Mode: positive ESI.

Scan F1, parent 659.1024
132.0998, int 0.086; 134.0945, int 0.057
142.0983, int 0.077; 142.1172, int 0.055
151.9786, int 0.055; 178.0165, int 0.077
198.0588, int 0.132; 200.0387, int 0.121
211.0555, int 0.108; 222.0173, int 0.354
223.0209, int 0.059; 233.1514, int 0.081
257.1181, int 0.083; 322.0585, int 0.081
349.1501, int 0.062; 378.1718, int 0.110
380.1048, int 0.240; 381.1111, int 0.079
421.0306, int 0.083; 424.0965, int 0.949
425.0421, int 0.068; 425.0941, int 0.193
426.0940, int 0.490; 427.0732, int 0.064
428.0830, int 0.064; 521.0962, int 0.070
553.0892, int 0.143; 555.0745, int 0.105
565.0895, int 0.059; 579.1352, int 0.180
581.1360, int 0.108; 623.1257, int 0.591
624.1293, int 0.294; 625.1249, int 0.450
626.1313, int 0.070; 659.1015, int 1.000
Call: Mass differences fit HCl to 623.1257, HPO3 to 579.1352. Formula: undetermined. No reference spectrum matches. RT 260 s.

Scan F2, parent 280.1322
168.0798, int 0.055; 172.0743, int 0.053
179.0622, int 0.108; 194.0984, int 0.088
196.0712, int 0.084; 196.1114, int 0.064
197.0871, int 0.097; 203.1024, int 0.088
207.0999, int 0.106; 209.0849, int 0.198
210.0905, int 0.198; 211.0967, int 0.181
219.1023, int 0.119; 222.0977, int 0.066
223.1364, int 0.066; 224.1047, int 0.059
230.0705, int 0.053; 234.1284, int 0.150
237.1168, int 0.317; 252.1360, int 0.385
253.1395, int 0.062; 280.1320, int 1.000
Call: Ion formula probably C18H18NO2+. This scan alone may not settle the call. RT 201 s.

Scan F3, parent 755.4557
145.1051, int 0.035; 181.0718, int 0.026
304.1619, int 0.036 C14H23N3NaO3+; 307.0977, int 0.026
336.1145, int 0.027; 362.2714, int 0.045
420.2764, int 0.029; 438.2970, int 0.069
439.2971, int 0.030; 447.2855, int 0.035
452.1648, int 0.020; 494.3137, int 0.031
506.1635, int 0.023; 531.3829, int 0.029
576.3112, int 0.020; 589.3865, int 0.028
607.1675, int 0.021; 607.2489, int 0.023
607.3257, int 0.045; 607.4035, int 0.762
608.2637, int 0.019; 608.4035, int 0.362
609.2985, int 0.024; 609.4138, int 0.045
623.3763, int 0.021; 687.6573, int 0.030
723.4223, int 0.027; 751.4824, int 0.018
755.4539, int 1.000 precursor
Call: Ion formula probably C39H64N4NaO9+. Estimated probability 0.83. RT 186 s.

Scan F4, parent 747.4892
100.1123, int 0.136 C6H14N+; 101.1172, int 0.071
138.0899, int 0.102 C6H10N4+•; 150.0948, int 0.057
154.1226, int 0.166 C9H16NO+; 186.1480, int 0.063 C10H20NO2+
187.1511, int 0.057; 214.1286, int 0.053
249.1594, int 0.049 C14H21N2O2+; 285.1992, int 0.052
304.0970, int 0.053 C19H14NO3+; 304.1518, int 0.116
310.2002, int 0.202 C17H28NO4+; 311.2024, int 0.072
336.1796, int 0.287 C18H26NO5+; 337.1823, int 0.056
414.1777, int 0.054 C22H26N2O6+•; 427.1743, int 0.054
458.2504, int 0.308; 460.2545, int 0.060
490.2756, int 0.068 C22H40N3O9+; 511.3630, int 0.050
517.2858, int 0.060 C23H41N4O9+; 521.3171, int 0.081 C23H45N4O9+
567.4107, int 0.120; 568.4095, int 0.085 C34H54N3O4+
610.2576, int 0.082; 610.2985, int 0.093
715.4683, int 0.294; 716.4652, int 0.182
717.4568, int 0.050 C39H63N3O9+•; 727.3434, int 0.059
729.3732, int 0.078; 730.3707, int 0.057
731.4518, int 0.067; 747.4881, int 1.000 precursor
Call: [M+H]+ of C40H66N4O9; a weak lead is Symplostatin 3, CCC(C)C(C(CC(=O)N1CCCC1C(OC)C(C)C(=O)OC(Cc1ccccc1)C(=O)O)OC)N(C)C(=O)C(NC(=O)C(C(C)C)N(C)C)C(C)C or something close to it. Estimated probability 0.57. RT 181 s.
Candidates for C40H66N4O9 [M+H]+, with the chance of each: Symplostatin 3, CCC(C)C(C(CC(=O)N1CCCC1C(OC)C(C)C(=O)OC(Cc1ccccc1)C(=O)O)OC)N(C)C(=O)C(NC(=O)C(C(C)C)N(C)C)C(C)C 0.57; none of these 0.43

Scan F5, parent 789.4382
166.1316, int 0.052; 183.0595, int 0.127
259.1244, int 0.076; 293.1334, int 0.080 C14H22NaO5+
297.0779, int 0.089 C8H18NaO10+; 313.1874, int 0.060
371.1665, int 0.062 C16H28NaO8+; 403.2574, int 0.048 C26H36NaO2+
430.2132, int 0.081 C28H30O4+•; 496.2572, int 0.086
501.3318, int 0.089 C32H46NaO3+; 505.2971, int 0.078
508.2739, int 0.076; 513.2547, int 0.054 C22H41O13+
544.3101, int 0.095; 546.3254, int 0.127
564.3500, int 0.064; 616.3445, int 0.062 C31H52O12+•
786.5076, int 0.058; 789.4377, int 1.000 precursor
Call: Ion formula probably C41H66NaO13+. This scan alone may not settle the call. Estimated probability 0.79. RT 358 s.

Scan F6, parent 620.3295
134.1012, int 0.084; 156.0773, int 0.063 C9H11NNa+
189.0834, int 0.037 C5H14N2NaO4+; 216.1377, int 0.043 C14H18NO+
230.0826, int 0.050 C16H10N2+•; 237.0756, int 0.043 C12H13O5+
244.1326, int 0.041 C15H18NO2+; 264.1150, int 0.044 C7H19N3NaO6+
265.1229, int 0.037 C18H17O2+; 266.1171, int 0.078 C17H16NO2+
273.1160, int 0.115; 274.1395, int 0.053
281.1372, int 0.036 C15H21O5+; 288.1550, int 0.195
311.1466, int 0.050; 334.6556, int 0.063
355.1620, int 0.259 C18H24N2NaO4+; 355.2276, int 0.040
356.1589, int 0.083 C19H22N3O4+; 357.0967, int 0.056 C19H17O7+
388.2148, int 0.091; 393.9687, int 0.050
429.1809, int 0.034; 441.1861, int 0.038 C23H30NaO7+
452.1113, int 0.034; 457.9836, int 0.067
540.0104, int 0.066; 541.2914, int 0.037
620.3305, int 1.000 precursor
Call: Likely Yanucamide A, C#CCCCC1OC(=O)CCNC(=O)C(Cc2ccccc2)N(C)C(=O)C(C(C)C)OC(=O)C(C(C)C)NC(=O)C1(C)C (C33H47N3O7, [M+Na]+). Estimated probability 0.72. RT 319 s.
Candidates for C33H47N3O7 [M+Na]+, with the chance of each: Yanucamide A, C#CCCCC1OC(=O)CCNC(=O)C(Cc2ccccc2)N(C)C(=O)C(C(C)C)OC(=O)C(C(C)C)NC(=O)C1(C)C 0.72; none of these 0.28

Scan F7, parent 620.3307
121.1013, int 0.009 C9H13+; 134.0967, int 0.032 C9H12N+
156.0774, int 0.009; 184.0410, int 0.012
189.0876, int 0.011 C10H14NaO2+; 202.0801, int 0.009
216.1336, int 0.009; 217.1458, int 0.009
220.1672, int 0.015 C12H23NNaO+; 221.1725, int 0.010
244.1320, int 0.029 C15H18NO2+; 245.1374, int 0.019 C12H21O5+
266.1141, int 0.041; 267.1118, int 0.009
271.1062, int 0.009 C15H15N2O3+; 273.1183, int 0.022
288.1556, int 0.079; 289.1637, int 0.019 C14H25O6+
355.1620, int 0.237 C18H24N2NaO4+; 356.1646, int 0.078
357.1589, int 0.012; 360.1760, int 0.010
373.1745, int 0.017; 388.2150, int 0.016
441.2030, int 0.028; 482.2277, int 0.016 C26H32N3O6+
483.2349, int 0.010; 498.2202, int 0.050
499.2176, int 0.012; 521.2570, int 0.009
526.2471, int 0.010; 540.2641, int 0.010 C27H39N3NaO7+ (C6H8 lost)
617.3173, int 0.030; 617.8384, int 0.016
618.3212, int 0.015; 620.3301, int 1.000 precursor
Call: Tentatively Yanucamide A, C#CCCCC1OC(=O)CCNC(=O)C(Cc2ccccc2)N(C)C(=O)C(C(C)C)OC(=O)C(C(C)C)NC(=O)C1(C)C (C33H47N3O7, [M+Na]+). Estimated probability 0.55. RT 321 s.
Candidates for C33H47N3O7 [M+Na]+, with the chance of each: Yanucamide A, C#CCCCC1OC(=O)CCNC(=O)C(Cc2ccccc2)N(C)C(=O)C(C(C)C)OC(=O)C(C(C)C)NC(=O)C1(C)C 0.55; none of these 0.45

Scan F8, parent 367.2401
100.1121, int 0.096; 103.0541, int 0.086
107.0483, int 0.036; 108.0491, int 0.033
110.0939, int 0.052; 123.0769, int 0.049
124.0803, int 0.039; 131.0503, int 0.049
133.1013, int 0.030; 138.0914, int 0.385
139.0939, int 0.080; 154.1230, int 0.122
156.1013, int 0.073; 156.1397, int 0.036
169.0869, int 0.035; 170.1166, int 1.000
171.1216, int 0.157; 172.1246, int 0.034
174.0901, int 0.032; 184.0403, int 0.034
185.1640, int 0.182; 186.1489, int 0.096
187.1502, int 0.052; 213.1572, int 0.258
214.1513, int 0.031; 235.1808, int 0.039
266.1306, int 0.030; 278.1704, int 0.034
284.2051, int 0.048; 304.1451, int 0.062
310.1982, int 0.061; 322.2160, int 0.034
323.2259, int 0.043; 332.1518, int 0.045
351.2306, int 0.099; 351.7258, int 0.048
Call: Low-mass fragments fit 138.0914 C8H12NO+, 103.0541 C8H7+, 100.1121 C6H14N+. Tentative formulas, best first: C20H35N2O2S+ (50% of fragment height). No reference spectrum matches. RT 181 s.

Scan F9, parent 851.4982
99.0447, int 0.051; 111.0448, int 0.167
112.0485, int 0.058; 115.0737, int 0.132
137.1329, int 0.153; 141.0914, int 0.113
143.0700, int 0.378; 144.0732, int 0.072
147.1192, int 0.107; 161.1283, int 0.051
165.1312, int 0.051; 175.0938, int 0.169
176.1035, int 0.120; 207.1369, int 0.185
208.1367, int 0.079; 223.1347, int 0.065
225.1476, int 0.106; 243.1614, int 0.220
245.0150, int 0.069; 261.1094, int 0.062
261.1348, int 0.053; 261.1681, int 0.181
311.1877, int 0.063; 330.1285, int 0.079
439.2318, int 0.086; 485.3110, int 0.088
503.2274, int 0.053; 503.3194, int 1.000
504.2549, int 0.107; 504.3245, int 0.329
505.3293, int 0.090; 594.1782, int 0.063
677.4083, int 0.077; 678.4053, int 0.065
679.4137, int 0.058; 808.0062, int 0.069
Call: Low-mass fragments fit 143.0700 C7H11O3+, 141.0914 C8H13O2+, 137.1329 C10H17+. Formula: undetermined. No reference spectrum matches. RT 309 s.

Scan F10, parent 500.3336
168.0317, int 0.180; 236.1500, int 0.075
257.1250, int 0.057 C12H19NO5+•; 257.1492, int 0.186 C15H22NaO2+
259.1483, int 0.065 C20H19+; 320.0136, int 0.053
348.0068, int 0.101; 370.2309, int 0.168
371.2404, int 0.057 C21H34NNaO3+•; 387.2487, int 0.293 C22H36NaO4+
500.3335, int 1.000 precursor
Call: Ion formula probably C28H47NNaO5+. This ion alone may not settle the call. Estimated probability 0.83. RT 349 s.

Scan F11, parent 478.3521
107.0853, int 0.251 C8H11+; 119.0856, int 0.230 C9H11+
121.0644, int 0.111 C8H9O+; 121.1011, int 0.176 C9H13+
132.1012, int 0.086 C6H14NO2+; 133.1015, int 0.152 C10H13+
135.0800, int 0.129 C9H11O+; 135.1156, int 0.094 C10H15+
143.0842, int 0.072 C11H11+; 145.1005, int 0.136 C11H13+
147.0821, int 0.079; 147.1156, int 0.117 C11H15+
157.1017, int 0.089; 159.1139, int 0.270
161.1323, int 0.394 C12H17+; 171.1174, int 0.076
173.1300, int 0.089; 175.1489, int 0.101
187.1476, int 0.103 C14H19+; 188.1499, int 0.083
189.1258, int 0.103 C13H17O+; 189.1628, int 0.616 C14H21+
190.1702, int 0.073; 199.1462, int 0.206
201.1622, int 0.124 C15H21+; 217.1573, int 0.865 C15H21O+
218.1616, int 0.146; 297.2221, int 0.112
330.2409, int 0.086 C21H32NO2+; 348.2525, int 1.000 C21H34NO3+
349.2564, int 0.155; 360.2576, int 0.127
374.2748, int 0.072; 428.3172, int 0.151
429.3197, int 0.178; 478.3517, int 0.077 precursor
Call: Ion formula probably C28H48NO5+. Estimated probability 0.85. RT 351 s.

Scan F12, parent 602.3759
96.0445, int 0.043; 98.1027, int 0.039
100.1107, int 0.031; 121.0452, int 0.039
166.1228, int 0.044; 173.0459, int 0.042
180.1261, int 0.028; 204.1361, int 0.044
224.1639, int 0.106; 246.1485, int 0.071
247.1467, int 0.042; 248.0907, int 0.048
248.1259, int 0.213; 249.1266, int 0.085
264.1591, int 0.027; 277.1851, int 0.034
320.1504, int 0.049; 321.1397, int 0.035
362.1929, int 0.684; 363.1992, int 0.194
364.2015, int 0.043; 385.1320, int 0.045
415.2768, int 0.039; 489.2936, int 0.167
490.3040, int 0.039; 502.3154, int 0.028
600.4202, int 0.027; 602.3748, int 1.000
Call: Low-mass fragments fit 166.1228 C10H16NO+, 96.0445 C5H6NO+. Tentative formulas, best first: C29H58NNaO8P+ (89% of fragment height). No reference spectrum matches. RT 358 s.

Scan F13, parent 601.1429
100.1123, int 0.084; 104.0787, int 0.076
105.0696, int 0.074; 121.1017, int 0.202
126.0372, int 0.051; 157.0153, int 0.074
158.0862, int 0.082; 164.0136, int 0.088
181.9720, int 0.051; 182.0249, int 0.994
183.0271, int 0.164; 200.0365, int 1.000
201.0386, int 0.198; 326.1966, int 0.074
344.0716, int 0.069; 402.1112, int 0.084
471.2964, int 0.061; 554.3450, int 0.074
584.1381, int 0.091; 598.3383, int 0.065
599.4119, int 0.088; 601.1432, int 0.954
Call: Low-mass fragments fit 105.0696 C8H9+, 100.1123 C6H14N+. Formula: undetermined. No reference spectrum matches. RT 247 s.

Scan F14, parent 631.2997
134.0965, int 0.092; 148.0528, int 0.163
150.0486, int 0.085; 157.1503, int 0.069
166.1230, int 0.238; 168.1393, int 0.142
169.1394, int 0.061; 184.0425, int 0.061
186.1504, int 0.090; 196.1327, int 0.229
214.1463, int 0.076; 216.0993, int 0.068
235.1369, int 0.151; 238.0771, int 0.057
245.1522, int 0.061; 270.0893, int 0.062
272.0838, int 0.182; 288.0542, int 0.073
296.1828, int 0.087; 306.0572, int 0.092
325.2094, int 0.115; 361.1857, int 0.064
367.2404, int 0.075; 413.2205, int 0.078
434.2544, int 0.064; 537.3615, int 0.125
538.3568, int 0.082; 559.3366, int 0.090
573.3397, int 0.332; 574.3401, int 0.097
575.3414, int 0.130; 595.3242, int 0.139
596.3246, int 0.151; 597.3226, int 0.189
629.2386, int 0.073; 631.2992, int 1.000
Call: Mass differences fit HCl to 595.3242. Low-mass fragments fit 166.1230 C10H16NO+, 134.0965 C9H12N+. Formula: undetermined. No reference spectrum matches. RT 313 s.

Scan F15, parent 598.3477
91.0600, int 0.039; 122.0617, int 0.041
129.0702, int 0.045 C10H9+; 134.0969, int 0.115 C9H12N+
135.1006, int 0.042; 188.0679, int 0.044
220.1676, int 0.084; 224.1649, int 0.035
229.1105, int 0.027; 244.1324, int 1.000 C15H18NO2+
245.1345, int 0.127; 246.0570, int 0.041
246.1418, int 0.083; 248.1691, int 0.029
266.1692, int 0.029; 267.1706, int 0.028
295.2084, int 0.059; 355.2220, int 0.203 C18H31N2O5+
463.2422, int 0.028; 475.3231, int 0.039
509.2910, int 0.038; 598.3424, int 0.080 precursor
Call: Likely formula C33H47N3O7 ([M+H]+, ion C33H48N3O7+). Estimated probability 0.86. RT 319 s.
Candidates for C33H47N3O7 [M+H]+, with the chance of each: Yanucamide A, C#CCCCC1OC(=O)CCNC(=O)C(Cc2ccccc2)N(C)C(=O)C(C(C)C)OC(=O)C(C(C)C)NC(=O)C1(C)C 0.50; none of these 0.50

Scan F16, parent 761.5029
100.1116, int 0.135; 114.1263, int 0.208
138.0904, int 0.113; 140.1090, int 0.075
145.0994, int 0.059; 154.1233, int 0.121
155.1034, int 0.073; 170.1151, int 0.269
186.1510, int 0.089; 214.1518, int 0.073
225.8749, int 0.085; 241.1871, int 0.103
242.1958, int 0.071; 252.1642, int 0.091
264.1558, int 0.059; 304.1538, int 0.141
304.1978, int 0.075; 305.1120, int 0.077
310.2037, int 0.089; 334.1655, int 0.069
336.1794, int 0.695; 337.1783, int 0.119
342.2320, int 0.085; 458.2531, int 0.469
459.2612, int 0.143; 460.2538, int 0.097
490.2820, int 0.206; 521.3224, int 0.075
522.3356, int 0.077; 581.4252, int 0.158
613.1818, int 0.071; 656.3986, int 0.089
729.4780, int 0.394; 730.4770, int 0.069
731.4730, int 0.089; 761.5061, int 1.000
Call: Mass differences fit CH4O to 729.4780. Low-mass fragments fit 100.1116 C6H14N+. Formula: undetermined. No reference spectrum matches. RT 190 s.

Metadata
Sample origin: Alcyonacea (coral)
Instrument: maXis 4G
Preparation in this study: Extracts analysed on a maXis 4G Q-TOF mass spectrometer.
Run details: material: coral extract; method: maXis 4G, LC-MS/MS
Data set: SIO coral
Tags: coral
Repository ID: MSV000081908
